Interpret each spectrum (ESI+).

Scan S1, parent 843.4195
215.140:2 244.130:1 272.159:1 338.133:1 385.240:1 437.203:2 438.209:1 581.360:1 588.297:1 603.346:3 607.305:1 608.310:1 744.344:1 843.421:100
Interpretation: C38H60N8NaO12+; most likely C38H60N8O12 as [M+Na]+. No structure assigned. This ion alone may not settle the call. Observed at 219 s.

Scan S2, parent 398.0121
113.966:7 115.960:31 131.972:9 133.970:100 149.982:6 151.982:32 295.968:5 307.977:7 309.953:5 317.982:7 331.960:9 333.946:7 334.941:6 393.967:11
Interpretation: Reads as inorganic or metal-containing ion. Observed at 822 s.

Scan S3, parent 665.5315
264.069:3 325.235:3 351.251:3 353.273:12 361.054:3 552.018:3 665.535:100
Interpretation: Ion formula probably C38H74NaO7+. A better scan would help confirm this. Observed at 703 s.
Annotated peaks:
- 353.273: C21H37O4+
- 665.535: precursor

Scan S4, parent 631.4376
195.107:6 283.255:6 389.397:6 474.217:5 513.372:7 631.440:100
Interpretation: Ion formula probably C32H64NaO10+. This ion alone may not settle the call. Observed at 512 s.

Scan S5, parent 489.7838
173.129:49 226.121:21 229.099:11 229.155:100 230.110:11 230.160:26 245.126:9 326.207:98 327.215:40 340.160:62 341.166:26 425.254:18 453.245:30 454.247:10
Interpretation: Not annotated. Observed at 221 s.

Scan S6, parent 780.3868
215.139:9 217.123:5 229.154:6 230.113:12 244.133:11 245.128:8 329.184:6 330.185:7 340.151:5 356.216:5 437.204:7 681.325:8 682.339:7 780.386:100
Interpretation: C37H55N7NaO10+; most likely C37H55N7O10 as [M+Na]+. No structure assigned. This ion alone may not settle the call. Observed at 219 s.
Annotated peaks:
- 217.123: C14H17O2+
- 780.386: precursor

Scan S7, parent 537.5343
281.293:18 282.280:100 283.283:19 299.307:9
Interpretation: Tentatively N-[2-(hexadecanoylamino)ethyl]hexadecanamide, CCCCCCCCCCCCCCCC(=O)NCCNC(=O)CCCCCCCCCCCCCCC or a related isomer (C34H68N2O2, [M+H]+). Likely class: Fatty Acyls. Observed at 574 s.
Annotated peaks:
- 281.293: C18H37N2+
- 282.280: C18H36NO+
- 299.307: C18H39N2O+
Ranked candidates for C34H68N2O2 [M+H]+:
- 68% N-[2-(hexadecanoylamino)ethyl]hexadecanamide, CCCCCCCCCCCCCCCC(=O)NCCNC(=O)CCCCCCCCCCCCCCC
- 32% something else

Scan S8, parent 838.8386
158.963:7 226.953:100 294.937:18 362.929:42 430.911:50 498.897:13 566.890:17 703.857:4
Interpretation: Reads as salt cluster ion (C12H8O20F6Na11+). Observed at 794 s.

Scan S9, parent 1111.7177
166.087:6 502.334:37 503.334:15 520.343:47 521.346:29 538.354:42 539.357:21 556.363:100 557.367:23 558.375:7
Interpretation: Composition C66H99N2O12+; not identified further. Some main peaks are unassigned, so the spectrum may be mixed. Observed at 336 s.

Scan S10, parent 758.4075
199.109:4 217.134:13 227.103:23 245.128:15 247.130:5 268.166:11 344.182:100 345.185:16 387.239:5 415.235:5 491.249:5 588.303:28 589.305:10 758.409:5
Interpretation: C37H56N7O10+; most likely C37H55N7O10 as [M+H]+. No structure assigned. Likely class: Carboxylic acids and derivatives. Observed at 218 s.
Annotated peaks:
- 199.109: C9H15N2O3+
- 217.134: C13H17N2O+
- 245.128: C14H17N2O2+
- 268.166: C13H22N3O3+
- 758.409: precursor
Ranked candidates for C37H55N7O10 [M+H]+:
- 22% CC(NC(=O)C(N)C(C)C)C(=O)N1CCCC1C(=O)NC(Cc1ccccc1)C(=O)N1CCCC1C(=O)NC(CCC(=O)O)C(=O)NC(C(=O)O)C(C)C (in silico)
- 78% something else

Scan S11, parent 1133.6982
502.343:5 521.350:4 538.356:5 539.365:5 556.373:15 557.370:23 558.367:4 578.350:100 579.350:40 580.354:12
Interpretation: Composition C66H98N2NaO12+; not identified further. Some main peaks are unassigned, so the spectrum may be mixed. Observed at 339 s.

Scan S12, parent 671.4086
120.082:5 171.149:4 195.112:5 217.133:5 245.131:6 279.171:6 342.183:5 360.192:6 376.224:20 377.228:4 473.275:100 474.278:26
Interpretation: Tentatively CC(C)CC(NC(=O)C(Cc1ccccc1)NC(=O)C1CCCN1C(=O)C1CCCN1C(=O)C(NC(=O)C(N)C(C)C)C(C)C)C(=O)O or a related isomer (C35H54N6O7, [M+H]+). Likely class: Polypeptides. Observed at 241 s.
Annotated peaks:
- 120.082: C8H10N+
- 171.149: C9H19N2O+
- 195.112: C10H15N2O2+
- 217.133: C13H17N2O+
- 279.171: C15H23N2O3+
Ranked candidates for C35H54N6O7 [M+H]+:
- 58% CC(C)CC(NC(=O)C(Cc1ccccc1)NC(=O)C1CCCN1C(=O)C1CCCN1C(=O)C(NC(=O)C(N)C(C)C)C(C)C)C(=O)O
- 5% CCC(C)C(NC(=O)C(Cc1ccccc1)NC(=O)C1CCCN1C(=O)C1CCCN1C(=O)C(NC(=O)C(N)C(C)C)C(C)C)C(=O)O (in silico)
- 37% something else

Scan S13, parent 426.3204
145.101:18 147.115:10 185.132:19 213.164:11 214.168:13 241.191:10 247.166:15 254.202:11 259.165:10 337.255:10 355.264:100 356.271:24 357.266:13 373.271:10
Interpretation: Tentatively cholic acid, CC(CCC(=O)O)C1CCC2C3C(O)CC4CC(O)CCC4(C)C3CC(O)C12C or a related isomer (C24H40O5, [M+NH4]+). Likely class: Steroids and steroid derivatives. Observed at 312 s.
Annotated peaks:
- 145.101: C11H13+
- 147.115: C11H15+
- 185.132: C14H17+
- 213.164: C16H21+
- 337.255: C24H33O+ (loss of H11NO4)
- 355.264: C24H35O2+ (loss of H9NO3)
- 373.271: C24H37O3+ (loss of 2 H2O + NH3)
Ranked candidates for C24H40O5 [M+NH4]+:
- 22% cholic acid, CC(CCC(=O)O)C1CCC2C3C(O)CC4CC(O)CCC4(C)C3CC(O)C12C
- 13% Muricholic acid, CC(CCC(=O)O)C1CCC2C3C(O)C(O)C4CC(O)CCC4(C)C3CCC12C
- 4% avicholic acid, CC(CCC(=O)O)C1C(O)CC2C3C(O)CC4CC(O)CCC4(C)C3CCC21C
- 3% 1beta,3alpha,7alpha-Trihydroxy-5beta-cholan-24-oic Acid, CC(CCC(=O)O)C1CCC2C3C(O)CC4CC(O)CC(O)C4(C)C3CCC12C
- 58% something else

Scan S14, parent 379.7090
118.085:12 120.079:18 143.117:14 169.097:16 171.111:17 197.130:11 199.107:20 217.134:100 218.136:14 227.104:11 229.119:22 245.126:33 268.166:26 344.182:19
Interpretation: Fragments with one fitting formula: 118.085 C5H12NO2+. Observed at 218 s.

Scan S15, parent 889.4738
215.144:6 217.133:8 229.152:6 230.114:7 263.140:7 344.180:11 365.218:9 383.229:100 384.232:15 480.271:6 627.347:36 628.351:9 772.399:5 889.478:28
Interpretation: Tentatively CCC(C)C(NC(=O)C1CCCN1C(=O)CNC(=O)C1CCCN1C(=O)C(Cc1ccccc1)NC(=O)C1CCCN1C(=O)C(Cc1ccc(O)cc1)NC(=O)C(N)C(C)C)C(=O)O or a related isomer (C46H64N8O10, [M+H]+). Likely class: Carboxylic acids and derivatives. A better scan would help confirm this. Observed at 239 s.
Annotated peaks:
- 215.144: C15H19O+
- 217.133: C13H17N2O+
Ranked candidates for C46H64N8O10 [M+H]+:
- 34% CCC(C)C(NC(=O)C1CCCN1C(=O)CNC(=O)C1CCCN1C(=O)C(Cc1ccccc1)NC(=O)C1CCCN1C(=O)C(Cc1ccc(O)cc1)NC(=O)C(N)C(C)C)C(=O)O
- 66% something else

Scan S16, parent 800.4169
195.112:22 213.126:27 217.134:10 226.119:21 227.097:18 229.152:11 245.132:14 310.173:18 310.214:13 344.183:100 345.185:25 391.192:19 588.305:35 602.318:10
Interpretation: C39H58N7O11+; most likely C39H57N7O11 as [M+H]+. No structure assigned. Likely class: Carboxylic acids and derivatives. Observed at 233 s.
Annotated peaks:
- 195.112: C10H15N2O2+
- 217.134: C13H17N2O+
- 226.119: C10H16N3O3+
- 227.097: C5H15N4O6+
- 245.132: C19H17+

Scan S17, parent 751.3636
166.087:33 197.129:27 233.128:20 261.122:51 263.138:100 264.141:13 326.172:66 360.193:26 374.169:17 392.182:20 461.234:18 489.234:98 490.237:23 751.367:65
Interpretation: Likely CC(C)C(NC(=O)C1CCCN1C(=O)C(N)Cc1ccc(O)cc1)C(=O)NC(CCC(=O)O)C(=O)N1CCCC1C(=O)NC(Cc1ccccc1)C(=O)O or a close isomer (C38H50N6O10, [M+H]+). Likely class: Carboxylic acids and derivatives. Observed at 216 s.
Annotated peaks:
- 166.087: C9H12NO2+
- 197.129: C10H17N2O2+
- 233.128: C13H17N2O2+
- 263.138: C14H19N2O3+
- 751.367: precursor
Ranked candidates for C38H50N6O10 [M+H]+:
- 77% CC(C)C(NC(=O)C1CCCN1C(=O)C(N)Cc1ccc(O)cc1)C(=O)NC(CCC(=O)O)C(=O)N1CCCC1C(=O)NC(Cc1ccccc1)C(=O)O
- 23% something else

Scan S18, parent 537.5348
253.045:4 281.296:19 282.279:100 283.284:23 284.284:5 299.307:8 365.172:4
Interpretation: Tentatively N-[2-(hexadecanoylamino)ethyl]hexadecanamide, CCCCCCCCCCCCCCCC(=O)NCCNC(=O)CCCCCCCCCCCCCCC or a related isomer (C34H68N2O2, [M+H]+). Likely class: Fatty Acyls. Observed at 607 s.
Annotated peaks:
- 281.296: C18H37N2+
- 282.279: C18H36NO+
- 299.307: C18H39N2O+
Ranked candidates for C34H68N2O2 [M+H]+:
- 66% N-[2-(hexadecanoylamino)ethyl]hexadecanamide, CCCCCCCCCCCCCCCC(=O)NCCNC(=O)CCCCCCCCCCCCCCC
- 34% something else

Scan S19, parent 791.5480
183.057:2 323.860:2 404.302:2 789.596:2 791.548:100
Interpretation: Composition C40H80NaO13+; not identified further. This ion alone may not settle the call. Observed at 549 s.

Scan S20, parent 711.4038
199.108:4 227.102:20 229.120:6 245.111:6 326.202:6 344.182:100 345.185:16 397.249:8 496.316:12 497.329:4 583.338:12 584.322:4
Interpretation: Unassigned. Observed at 257 s.

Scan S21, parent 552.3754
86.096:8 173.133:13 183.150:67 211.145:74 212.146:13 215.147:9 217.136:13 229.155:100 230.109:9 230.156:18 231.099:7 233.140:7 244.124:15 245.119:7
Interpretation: C28H50N5O6+; most likely C28H49N5O6 as [M+H]+. No structure assigned. Observed at 239 s.
Annotated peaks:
- 86.096: C5H12N+
- 173.133: C13H17+
- 183.150: C10H19N2O+
- 211.145: C11H19N2O2+
- 217.136: C13H17N2O+
- 229.155: C11H21N2O3+
- 244.124: C5H18N5O6+
Ranked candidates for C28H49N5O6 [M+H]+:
- 16% CCC(C)C(N)C(=O)N1CCCC1C(=O)NC(C(=O)N1CCCC1C(=O)NC(C(=O)O)C(C)CC)C(C)CC (in silico)
- 5% CC(C)CC(N)C(=O)N1CCCC1C(=O)NC(CC(C)C)C(=O)N1CCCC1C(=O)NC(CC(C)C)C(=O)O
- 79% something else

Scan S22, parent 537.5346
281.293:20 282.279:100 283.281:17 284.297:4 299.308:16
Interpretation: Tentatively N-[2-(hexadecanoylamino)ethyl]hexadecanamide, CCCCCCCCCCCCCCCC(=O)NCCNC(=O)CCCCCCCCCCCCCCC or a related isomer (C34H68N2O2, [M+H]+). Likely class: Fatty Acyls. Observed at 575 s.
Annotated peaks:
- 281.293: C18H37N2+
- 282.279: C18H36NO+
- 284.297: C18H38NO+
- 299.308: C18H39N2O+
Ranked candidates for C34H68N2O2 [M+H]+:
- 68% N-[2-(hexadecanoylamino)ethyl]hexadecanamide, CCCCCCCCCCCCCCCC(=O)NCCNC(=O)CCCCCCCCCCCCCCC
- 32% something else

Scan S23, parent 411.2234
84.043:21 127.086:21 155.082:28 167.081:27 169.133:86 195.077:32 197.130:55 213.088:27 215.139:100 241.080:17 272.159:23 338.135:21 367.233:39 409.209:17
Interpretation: Neutral losses: CO2 to 367.233. Ranked ion formulas (unconfirmed): C19H31N4O6+, score 0.08. Observed at 221 s.

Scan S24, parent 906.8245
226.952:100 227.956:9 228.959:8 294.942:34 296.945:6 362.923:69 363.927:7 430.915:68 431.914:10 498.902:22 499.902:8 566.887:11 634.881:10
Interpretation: Reads as salt cluster ion (C13H13O26Na14+). Observed at 794 s.

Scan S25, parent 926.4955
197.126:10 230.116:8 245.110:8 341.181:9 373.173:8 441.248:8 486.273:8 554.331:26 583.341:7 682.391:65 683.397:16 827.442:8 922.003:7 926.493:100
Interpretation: C45H68N9O12+; most likely C45H67N9O12 as [M+H]+. No structure assigned. A better scan would help confirm this. Observed at 218 s.

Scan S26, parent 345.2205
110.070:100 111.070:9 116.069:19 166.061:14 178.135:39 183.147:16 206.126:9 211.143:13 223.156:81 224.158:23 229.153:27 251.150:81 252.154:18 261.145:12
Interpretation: Reads as magnesium adduct ion (MgC13H34N2O5Na+). Observed at 222 s.

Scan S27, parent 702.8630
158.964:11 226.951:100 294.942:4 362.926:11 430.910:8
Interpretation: Reads as salt cluster ion (C7H14O21P2Na9+). Observed at 793 s.

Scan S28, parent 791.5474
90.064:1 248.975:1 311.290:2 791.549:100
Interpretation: Composition C40H80NaO13+; not identified further. This ion alone may not settle the call. Observed at 550 s.

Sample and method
MS platform: maXis
Setting: bioreactor
Treatment: Phenalanocholic acid
Time: 12 h
Data set: Bile Acid Bioreactor Samples
